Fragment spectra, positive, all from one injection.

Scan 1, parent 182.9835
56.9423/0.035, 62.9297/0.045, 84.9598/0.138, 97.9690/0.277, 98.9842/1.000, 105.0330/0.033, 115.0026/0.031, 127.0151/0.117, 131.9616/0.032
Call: Likely inorganic or metal-containing ion. RT 911 s.

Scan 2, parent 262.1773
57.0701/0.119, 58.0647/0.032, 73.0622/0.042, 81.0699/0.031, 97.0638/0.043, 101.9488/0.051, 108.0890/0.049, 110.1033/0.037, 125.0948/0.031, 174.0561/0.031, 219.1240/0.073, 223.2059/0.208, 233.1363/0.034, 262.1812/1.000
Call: Fragments: 97.0638 C6H9O+, 58.0647 C3H8N+, 57.0701 C4H9+. Best ion formula, uncertain: C16H24NO2+. RT 1001 s.

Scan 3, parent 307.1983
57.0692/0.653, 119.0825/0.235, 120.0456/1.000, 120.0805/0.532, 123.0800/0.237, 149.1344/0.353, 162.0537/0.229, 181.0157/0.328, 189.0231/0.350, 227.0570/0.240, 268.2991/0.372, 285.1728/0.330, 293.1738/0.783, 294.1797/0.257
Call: By mass alone: 57.0692 C4H9+. RT 1019 s.

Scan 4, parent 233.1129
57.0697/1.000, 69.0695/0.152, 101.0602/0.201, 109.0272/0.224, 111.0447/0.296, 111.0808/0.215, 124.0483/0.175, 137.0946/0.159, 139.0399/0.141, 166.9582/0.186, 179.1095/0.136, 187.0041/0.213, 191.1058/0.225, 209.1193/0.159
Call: Best ion formula, uncertain: C12H18NaO3+. RT 1082 s.

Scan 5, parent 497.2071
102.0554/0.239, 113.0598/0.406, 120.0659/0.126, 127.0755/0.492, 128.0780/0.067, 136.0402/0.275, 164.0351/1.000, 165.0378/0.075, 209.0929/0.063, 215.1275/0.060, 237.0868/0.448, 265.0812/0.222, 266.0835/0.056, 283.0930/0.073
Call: Ion C23H33N2O10+, likely [M+H]+ of C23H32N2O10; structure open. Likely class: Benzene and substituted derivatives. RT 1118 s.

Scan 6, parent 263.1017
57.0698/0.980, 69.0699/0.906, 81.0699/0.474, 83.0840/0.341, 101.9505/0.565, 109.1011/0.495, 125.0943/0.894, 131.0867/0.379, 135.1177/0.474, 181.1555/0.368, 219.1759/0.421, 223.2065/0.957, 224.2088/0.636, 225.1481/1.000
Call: Best ion formula, uncertain: C16H16NaO2+. This scan alone may not settle the call. RT 1126 s.

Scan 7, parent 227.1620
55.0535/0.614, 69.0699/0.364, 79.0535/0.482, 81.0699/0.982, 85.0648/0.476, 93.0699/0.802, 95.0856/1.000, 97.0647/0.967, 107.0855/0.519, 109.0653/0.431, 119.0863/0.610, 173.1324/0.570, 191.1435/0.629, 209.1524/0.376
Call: Precursor loses H2O to 209.1524, 2 H2O to 191.1435, 3 H2O to 173.1324. By mass alone: 79.0535 C6H7+, 55.0535 C4H7+. RT 1156 s.

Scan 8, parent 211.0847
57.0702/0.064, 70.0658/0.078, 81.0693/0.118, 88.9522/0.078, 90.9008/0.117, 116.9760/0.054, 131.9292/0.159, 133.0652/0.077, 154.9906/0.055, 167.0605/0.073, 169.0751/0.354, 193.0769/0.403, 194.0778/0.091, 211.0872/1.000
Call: Ion C13H11N2O+, likely [M+H]+ of C13H10N2O; structure open. RT 1202 s.
Ranked candidates for C13H10N2O [M+H]+: 0.35 1-acetyl beta carboline, CC(=O)c1nccc2c1[nH]c1ccccc12; 0.65 not listed

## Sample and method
Organism: Streptomyces sp.
Study design: An endophytic Streptomyces strain from Citrus was cultured in two media and analysed by LC-MS for molecular networking. Culture broth (Meio) and mycelium (Micelio) extracts, some with XAD resin, were compared.
Material: culture broth
Medium: GYM
Strain: CBMAI 2043
Project: Endophytic Streptomyces sp. CBMAI 2043
